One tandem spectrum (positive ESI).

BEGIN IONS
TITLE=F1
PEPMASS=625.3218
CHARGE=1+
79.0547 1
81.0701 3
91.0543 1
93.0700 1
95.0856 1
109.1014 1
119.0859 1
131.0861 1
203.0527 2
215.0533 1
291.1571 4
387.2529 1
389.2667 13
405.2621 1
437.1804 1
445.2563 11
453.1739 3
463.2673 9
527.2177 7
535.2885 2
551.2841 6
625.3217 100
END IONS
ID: Ion C30H50NaO12+, likely [M+Na]+ of C30H50O12; structure open. This scan alone may not settle the call. (p = 0.81). Eluted at 11.6 min.
Assigned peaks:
  625.3217 C30H50NaO12+ (precursor)
  463.2673 C24H40NaO7+ (C6H10O5 lost)
  453.1739 C20H30NaO10+ (C10H20O2 lost)
  445.2563 C24H38NaO6+ (C6H12O6 lost)
  437.1804 C20H30NaO9+ (C10H20O3 lost)
  405.2621 C22H38NaO5+
  389.2667 C22H38NaO4+
  291.1571 C15H24NaO4+
  215.0533 C7H12NaO6+
  203.0527 C6H12NaO6+
  131.0861 C10H11+
  119.0859 C9H11+
  109.1014 C8H13+
  95.0856 C7H11+
  93.0700 C7H9+
  91.0543 C7H7+
  81.0701 C6H9+
  79.0547 C6H7+
Ranked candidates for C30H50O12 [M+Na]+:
  CCC=CCC=CCC=CCCCCCCCC(=O)OCC1(OC2OC(CO)C(O)C(O)C2O)OC(CO)C(O)C1O (0.10)
  CCC=CCC=CCC=CCCCCCCCC(=O)OCC1OC(CO)(OC2OC(CO)C(O)C(O)C2O)C(O)C1O (0.07)
  CCC=CCC=CCC=CCCCCCCCC(=O)OC1C(OC2OC(CO)C(O)C(O)C2O)OC(CO)C(O)C1O (0.05)
  CCC=CCC=CCC=CCCCCCCCC(=O)OCC1OC(OC2(CO)OC(CO)C(O)C2O)C(O)C(O)C1O (0.04)
  none of these (0.74)

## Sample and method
Source given for the study: Solanum lycopersicum
MS platform: Q Exactive
Sample metadata: method: Scherzo column, positive ESI, Q Exactive; extract: methanol-water (1:1)
Title: Tomato Endophyte Positive Mode
